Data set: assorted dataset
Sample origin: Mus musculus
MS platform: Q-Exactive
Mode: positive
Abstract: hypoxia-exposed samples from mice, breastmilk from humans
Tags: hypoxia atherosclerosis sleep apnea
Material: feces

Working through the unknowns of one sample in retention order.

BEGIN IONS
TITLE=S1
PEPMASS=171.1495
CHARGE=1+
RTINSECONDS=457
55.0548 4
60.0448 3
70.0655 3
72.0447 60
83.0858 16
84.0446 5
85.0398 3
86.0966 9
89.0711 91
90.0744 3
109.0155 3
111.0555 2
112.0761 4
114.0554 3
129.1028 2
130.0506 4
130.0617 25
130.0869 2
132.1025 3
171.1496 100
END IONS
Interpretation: C9H19N2O+; most likely C9H18N2O as [M+H]+. No structure assigned. Confidence 0.90.
Candidates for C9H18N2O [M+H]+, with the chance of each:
  3-Cyclohexyl-1,1-dimethylurea, CN(C)C(=O)NC1CCCCC1, p=45%
  not listed, p=55%
Peaks:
  171.1496 = C9H19N2O+ precursor
  112.0761 = C6H10NO+ (loss of C3H9N)
  89.0711 = C3H9N2O+ (loss of C6H10)
  86.0966 = C5H12N+ (loss of C4H7NO)
  84.0446 = C4H6NO+ (loss of C5H13N)
  83.0858 = C6H11+ (loss of C3H8N2O)
  72.0447 = C3H6NO+ (loss of C6H13N)
  55.0548 = C4H7+

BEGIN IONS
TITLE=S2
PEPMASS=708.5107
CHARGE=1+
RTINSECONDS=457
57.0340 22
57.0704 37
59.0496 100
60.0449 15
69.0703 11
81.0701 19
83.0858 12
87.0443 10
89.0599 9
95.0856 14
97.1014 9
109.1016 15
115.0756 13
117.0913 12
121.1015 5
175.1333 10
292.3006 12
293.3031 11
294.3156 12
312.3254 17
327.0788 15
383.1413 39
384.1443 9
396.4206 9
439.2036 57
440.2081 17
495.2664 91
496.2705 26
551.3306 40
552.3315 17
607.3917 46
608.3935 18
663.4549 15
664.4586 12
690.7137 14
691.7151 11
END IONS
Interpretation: Losses from the precursor: C2H7N to 663.4549. Small ions: 121.1015 C9H13+, 117.0913 C6H13O2+, 115.0756 C6H11O2+, 109.1016 C8H13+, 97.1014 C7H13+, 95.0856 C7H11+, 89.0599 C4H9O2+, 87.0443 C4H7O2+, 83.0858 C6H11+, 81.0701 C6H9+, 69.0703 C5H9+, 60.0449 C2H6NO+, 59.0496 C3H7O+, 57.0704 C4H9+, 57.0340 C3H5O+.

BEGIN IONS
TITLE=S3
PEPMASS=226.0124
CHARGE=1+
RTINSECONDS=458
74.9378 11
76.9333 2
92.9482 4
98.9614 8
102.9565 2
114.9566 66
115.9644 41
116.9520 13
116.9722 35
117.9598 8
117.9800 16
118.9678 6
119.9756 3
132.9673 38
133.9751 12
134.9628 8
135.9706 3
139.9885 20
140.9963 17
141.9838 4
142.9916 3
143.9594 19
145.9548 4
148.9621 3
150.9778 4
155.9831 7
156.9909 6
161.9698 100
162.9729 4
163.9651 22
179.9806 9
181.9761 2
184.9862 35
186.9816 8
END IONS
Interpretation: Likely inorganic or metal-containing ion. Confidence 0.80.

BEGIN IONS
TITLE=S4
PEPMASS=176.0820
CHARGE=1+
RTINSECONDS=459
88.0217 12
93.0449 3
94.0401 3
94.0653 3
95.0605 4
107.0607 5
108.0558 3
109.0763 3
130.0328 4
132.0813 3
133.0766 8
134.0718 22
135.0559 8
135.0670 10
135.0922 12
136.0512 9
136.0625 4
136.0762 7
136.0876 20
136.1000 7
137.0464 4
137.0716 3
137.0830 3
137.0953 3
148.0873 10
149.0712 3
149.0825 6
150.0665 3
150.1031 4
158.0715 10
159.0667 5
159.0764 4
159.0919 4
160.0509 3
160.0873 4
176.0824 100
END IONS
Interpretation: Tentative composition C9H10N3O+. Confidence 0.84.
Peaks:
  176.0824 = C9H10N3O+ precursor
  160.0509 = C8H6N3O+ (loss of CH4)
  158.0715 = C9H8N3+ (loss of H2O)
  150.0665 = C7H8N3O+ (loss of C2H2)
  149.0712 = C8H9N2O+ (loss of HCN)
  148.0873 = C8H10N3+ (loss of CO)
  137.0716 = C7H9N2O+ (loss of C2HN)
  136.0762 = C8H10NO+ (loss of CN2)
  136.0625 = C7H8N2O+•
  136.0512 = C6H6N3O+ (loss of C3H4)
  135.0559 = C7H7N2O+ (loss of C2H3N)
  134.0718 = C7H8N3+ (loss of C2H2O)
  133.0766 = C8H9N2+ (loss of HNCO)
  109.0763 = C6H9N2+ (loss of C3HNO)
  108.0558 = C5H6N3+ (loss of C4H4O)
  107.0607 = C6H7N2+ (loss of C3H3NO)
  95.0605 = C5H7N2+ (loss of C4H3NO)
  94.0653 = C6H8N+ (loss of C3H2N2O)
  94.0401 = C4H4N3+ (loss of C5H6O)
  93.0449 = C5H5N2+ (loss of C4H5NO)

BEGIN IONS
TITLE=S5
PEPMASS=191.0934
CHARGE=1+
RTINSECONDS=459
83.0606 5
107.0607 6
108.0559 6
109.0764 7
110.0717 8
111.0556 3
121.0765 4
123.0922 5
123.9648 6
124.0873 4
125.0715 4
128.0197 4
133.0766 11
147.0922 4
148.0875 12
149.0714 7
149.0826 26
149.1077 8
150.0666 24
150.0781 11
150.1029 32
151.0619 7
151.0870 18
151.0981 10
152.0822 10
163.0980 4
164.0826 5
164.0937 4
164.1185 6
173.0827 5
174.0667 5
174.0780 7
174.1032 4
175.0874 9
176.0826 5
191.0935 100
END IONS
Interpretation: Tentative composition C9H11N4O+. Confidence 0.54.
Peaks:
  191.0935 = C9H11N4O+ precursor
  174.0667 = C9H8N3O+ (loss of NH3)
  173.0827 = C9H9N4+ (loss of H2O)
  164.0826 = C8H10N3O+ (loss of HCN)
  163.0980 = C8H11N4+ (loss of CO)
  152.0822 = C7H10N3O+ (loss of C2HN)
  151.0870 = C8H11N2O+ (loss of CN2)
  151.0619 = C6H7N4O+ (loss of C3H4)
  150.0666 = C7H8N3O+ (loss of C2H3N)
  149.0826 = C7H9N4+ (loss of C2H2O)
  149.0714 = C8H9N2O+ (loss of CH2N2)
  148.0875 = C8H10N3+ (loss of HNCO)
  133.0766 = C8H9N2+ (loss of CH2N2O)
  125.0715 = C6H9N2O+ (loss of C3H2N2)
  124.0873 = C6H10N3+ (loss of C3HNO)
  123.0922 = C7H11N2+ (loss of C2N2O)
  121.0765 = C7H9N2+ (loss of C2H2N2O)
  111.0556 = C5H7N2O+ (loss of C4H4N2)
  110.0717 = C5H8N3+ (loss of C4H3NO)
  109.0764 = C6H9N2+ (loss of C3H2N2O)
  108.0559 = C5H6N3+ (loss of C4H5NO)
  107.0607 = C6H7N2+ (loss of C3H4N2O)
  83.0606 = C4H7N2+

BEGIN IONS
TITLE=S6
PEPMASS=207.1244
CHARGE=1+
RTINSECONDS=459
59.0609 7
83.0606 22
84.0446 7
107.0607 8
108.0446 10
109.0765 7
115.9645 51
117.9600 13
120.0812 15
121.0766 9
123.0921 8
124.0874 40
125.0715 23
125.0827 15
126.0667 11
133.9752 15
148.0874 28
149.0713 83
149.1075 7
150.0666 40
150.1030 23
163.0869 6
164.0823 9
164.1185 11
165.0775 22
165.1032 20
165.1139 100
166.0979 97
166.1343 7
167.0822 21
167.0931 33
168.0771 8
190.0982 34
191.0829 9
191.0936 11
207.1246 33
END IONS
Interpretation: Composition C10H15N4O+; not identified further. A better scan would help confirm this. Confidence 0.97.
Peaks:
  207.1246 = C10H15N4O+ precursor
  191.0936 = C9H11N4O+ (loss of CH4)
  190.0982 = C10H12N3O+ (loss of NH3)
  167.0931 = C7H11N4O+ (loss of C3H4)
  166.0979 = C8H12N3O+ (loss of C2H3N)
  165.1139 = C8H13N4+ (loss of C2H2O)
  165.1032 = C9H13N2O+ (loss of CH2N2)
  165.0775 = C7H9N4O+ (loss of C3H6)
  164.1185 = C9H14N3+ (loss of HNCO)
  164.0823 = C8H10N3O+ (loss of C2H5N)
  163.0869 = C9H11N2O+ (loss of CH4N2)
  150.1030 = C8H12N3+ (loss of C2H3NO)
  150.0666 = C7H8N3O+ (loss of C3H7N)
  149.1075 = C9H13N2+ (loss of CH2N2O)
  149.0713 = C8H9N2O+ (loss of C2H6N2)
  148.0874 = C8H10N3+ (loss of C2H5NO)
  126.0667 = C5H8N3O+ (loss of C5H7N)
  125.0827 = C5H9N4+ (loss of C5H6O)
  125.0715 = C6H9N2O+ (loss of C4H6N2)
  124.0874 = C6H10N3+ (loss of C4H5NO)
  123.0921 = C7H11N2+ (loss of C3H4N2O)
  121.0766 = C7H9N2+ (loss of C3H6N2O)
  120.0812 = C8H10N+ (loss of C2H5N3O)
  109.0765 = C6H9N2+ (loss of C4H6N2O)
  108.0446 = C6H6NO+ (loss of C4H9N3)
  107.0607 = C6H7N2+
  84.0446 = C4H6NO+
  83.0606 = C4H7N2+
  59.0609 = C2H7N2+

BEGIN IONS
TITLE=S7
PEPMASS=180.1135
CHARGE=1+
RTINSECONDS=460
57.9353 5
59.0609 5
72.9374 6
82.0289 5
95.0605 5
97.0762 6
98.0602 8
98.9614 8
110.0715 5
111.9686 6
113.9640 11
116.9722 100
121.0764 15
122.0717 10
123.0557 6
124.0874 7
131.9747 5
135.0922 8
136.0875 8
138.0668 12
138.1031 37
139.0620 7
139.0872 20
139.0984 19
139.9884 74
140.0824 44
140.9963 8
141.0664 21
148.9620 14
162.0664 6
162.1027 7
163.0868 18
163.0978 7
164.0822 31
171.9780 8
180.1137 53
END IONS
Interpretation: Composition C9H14N3O+; not identified further. A better scan would help confirm this.

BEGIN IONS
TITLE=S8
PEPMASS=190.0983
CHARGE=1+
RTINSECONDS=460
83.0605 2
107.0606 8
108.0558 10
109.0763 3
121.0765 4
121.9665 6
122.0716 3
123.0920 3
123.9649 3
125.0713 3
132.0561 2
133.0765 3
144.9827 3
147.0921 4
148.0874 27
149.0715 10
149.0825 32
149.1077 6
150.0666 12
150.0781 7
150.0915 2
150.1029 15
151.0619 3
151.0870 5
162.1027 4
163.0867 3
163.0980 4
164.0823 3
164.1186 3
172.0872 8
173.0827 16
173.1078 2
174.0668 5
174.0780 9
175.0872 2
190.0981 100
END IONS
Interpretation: Tentative composition C10H12N3O+. This ion alone may not settle the call. Confidence 0.62.
Peaks:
  190.0981 = C10H12N3O+ precursor
  174.0668 = C9H8N3O+ (loss of CH4)
  172.0872 = C10H10N3+ (loss of H2O)
  164.0823 = C8H10N3O+ (loss of C2H2)
  163.0867 = C9H11N2O+ (loss of HCN)
  162.1027 = C9H12N3+ (loss of CO)
  151.0870 = C8H11N2O+ (loss of C2HN)
  150.0915 = C9H12NO+ (loss of CN2)
  150.0666 = C7H8N3O+ (loss of C3H4)
  149.0715 = C8H9N2O+ (loss of C2H3N)
  148.0874 = C8H10N3+ (loss of C2H2O)
  147.0921 = C9H11N2+ (loss of HNCO)
  133.0765 = C8H9N2+ (loss of C2H3NO)
  132.0561 = C7H6N3+ (loss of C3H6O)
  125.0713 = C6H9N2O+ (loss of C4H3N)
  123.0920 = C7H11N2+ (loss of C3HNO)
  122.0716 = C6H8N3+ (loss of C4H4O)
  121.0765 = C7H9N2+ (loss of C3H3NO)
  109.0763 = C6H9N2+ (loss of C4H3NO)
  108.0558 = C5H6N3+ (loss of C5H6O)
  107.0606 = C6H7N2+ (loss of C4H5NO)
  83.0605 = C4H7N2+

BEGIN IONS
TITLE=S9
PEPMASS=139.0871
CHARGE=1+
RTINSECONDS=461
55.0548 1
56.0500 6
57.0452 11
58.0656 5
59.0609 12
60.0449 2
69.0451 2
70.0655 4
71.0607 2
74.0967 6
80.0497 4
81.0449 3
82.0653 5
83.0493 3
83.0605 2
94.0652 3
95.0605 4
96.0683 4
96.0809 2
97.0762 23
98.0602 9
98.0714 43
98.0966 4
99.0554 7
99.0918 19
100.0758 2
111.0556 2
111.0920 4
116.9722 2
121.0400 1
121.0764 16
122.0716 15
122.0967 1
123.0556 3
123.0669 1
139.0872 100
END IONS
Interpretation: C7H11N2O+; most likely C7H10N2O as [M+H]+. No structure assigned. Confidence 0.80.
Peaks:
  139.0872 = C7H11N2O+ precursor
  123.0556 = C6H7N2O+ (loss of CH4)
  121.0764 = C7H9N2+ (loss of H2O)
  111.0920 = C6H11N2+ (loss of CO)
  100.0758 = C5H10NO+ (loss of C2HN)
  99.0554 = C4H7N2O+ (loss of C3H4)
  98.0602 = C5H8NO+ (loss of C2H3N)
  97.0762 = C5H9N2+ (loss of C2H2O)
  95.0605 = C5H7N2+ (loss of C2H4O)
  94.0652 = C6H8N+ (loss of CH3NO)
  83.0605 = C4H7N2+ (loss of C3H4O)
  83.0493 = C5H7O+ (loss of C2H4N2)
  82.0653 = C5H8N+ (loss of C2H3NO)
  81.0449 = C4H5N2+ (loss of C3H6O)
  80.0497 = C5H6N+ (loss of C2H5NO)
  71.0607 = C3H7N2+ (loss of C4H4O)
  70.0655 = C4H8N+ (loss of C3H3NO)
  60.0449 = C2H6NO+ (loss of C5H5N)
  59.0609 = C2H7N2+ (loss of C5H4O)
  58.0656 = C3H8N+ (loss of C4H3NO)
  57.0452 = C2H5N2+ (loss of C5H6O)
  56.0500 = C3H6N+ (loss of C4H5NO)

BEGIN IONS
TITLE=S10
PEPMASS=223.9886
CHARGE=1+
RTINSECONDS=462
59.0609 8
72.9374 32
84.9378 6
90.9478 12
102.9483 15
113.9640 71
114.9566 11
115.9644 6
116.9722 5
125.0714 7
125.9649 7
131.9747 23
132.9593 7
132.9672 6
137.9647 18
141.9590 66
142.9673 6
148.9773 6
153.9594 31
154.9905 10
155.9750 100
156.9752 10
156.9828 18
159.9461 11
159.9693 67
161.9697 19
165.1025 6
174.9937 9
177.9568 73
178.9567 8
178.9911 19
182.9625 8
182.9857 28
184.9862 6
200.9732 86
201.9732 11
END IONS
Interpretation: Likely inorganic or metal-containing ion. Confidence 0.80.

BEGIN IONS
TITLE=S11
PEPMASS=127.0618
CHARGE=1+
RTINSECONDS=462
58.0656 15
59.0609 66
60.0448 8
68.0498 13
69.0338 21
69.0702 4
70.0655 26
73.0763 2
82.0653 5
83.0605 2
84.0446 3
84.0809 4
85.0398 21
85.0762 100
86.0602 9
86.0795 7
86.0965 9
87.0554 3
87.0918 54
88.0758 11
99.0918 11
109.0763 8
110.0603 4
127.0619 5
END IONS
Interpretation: C4H7N4O+; most likely C4H6N4O as [M+H]+. No structure assigned.

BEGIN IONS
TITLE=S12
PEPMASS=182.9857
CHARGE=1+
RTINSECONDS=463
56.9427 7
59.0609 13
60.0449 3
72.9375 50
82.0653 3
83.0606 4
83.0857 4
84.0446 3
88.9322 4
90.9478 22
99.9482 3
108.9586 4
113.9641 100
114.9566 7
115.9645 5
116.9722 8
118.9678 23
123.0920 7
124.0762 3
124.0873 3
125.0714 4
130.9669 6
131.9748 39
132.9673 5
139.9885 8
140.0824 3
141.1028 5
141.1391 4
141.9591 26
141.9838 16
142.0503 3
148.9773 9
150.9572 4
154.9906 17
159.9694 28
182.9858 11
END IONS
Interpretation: Likely inorganic or metal-containing ion. Confidence 0.80.

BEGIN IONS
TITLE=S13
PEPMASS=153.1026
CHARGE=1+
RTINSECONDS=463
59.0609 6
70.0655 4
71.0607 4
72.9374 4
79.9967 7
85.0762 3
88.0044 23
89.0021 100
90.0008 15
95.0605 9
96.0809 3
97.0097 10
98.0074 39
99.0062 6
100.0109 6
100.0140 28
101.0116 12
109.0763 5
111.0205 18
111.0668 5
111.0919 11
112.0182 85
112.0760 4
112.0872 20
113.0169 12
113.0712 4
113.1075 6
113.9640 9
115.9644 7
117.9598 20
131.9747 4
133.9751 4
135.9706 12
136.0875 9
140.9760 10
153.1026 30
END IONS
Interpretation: Tentative composition C8H13N2O+. A better scan would help confirm this. Some main peaks are unassigned, so the spectrum may be mixed.

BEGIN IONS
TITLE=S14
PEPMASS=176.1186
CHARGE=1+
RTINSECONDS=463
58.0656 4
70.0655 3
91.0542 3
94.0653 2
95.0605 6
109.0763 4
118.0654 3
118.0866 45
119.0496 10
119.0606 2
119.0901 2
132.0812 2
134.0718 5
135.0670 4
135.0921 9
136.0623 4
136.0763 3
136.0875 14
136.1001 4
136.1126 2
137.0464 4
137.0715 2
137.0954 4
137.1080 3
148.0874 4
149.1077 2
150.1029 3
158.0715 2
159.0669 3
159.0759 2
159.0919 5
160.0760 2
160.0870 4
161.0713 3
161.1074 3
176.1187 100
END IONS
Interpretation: Composition C10H14N3+; not identified further. A better scan would help confirm this.

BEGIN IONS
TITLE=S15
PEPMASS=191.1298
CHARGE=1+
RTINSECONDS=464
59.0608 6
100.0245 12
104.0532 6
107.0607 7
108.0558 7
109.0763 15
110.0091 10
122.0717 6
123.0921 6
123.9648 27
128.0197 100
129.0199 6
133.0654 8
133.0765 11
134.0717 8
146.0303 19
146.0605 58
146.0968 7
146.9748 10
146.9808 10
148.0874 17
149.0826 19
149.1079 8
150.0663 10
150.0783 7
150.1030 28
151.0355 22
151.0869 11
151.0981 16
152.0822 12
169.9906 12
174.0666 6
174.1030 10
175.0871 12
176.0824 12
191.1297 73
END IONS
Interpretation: Tentative composition C10H15N4+. The call may need more than this one scan.
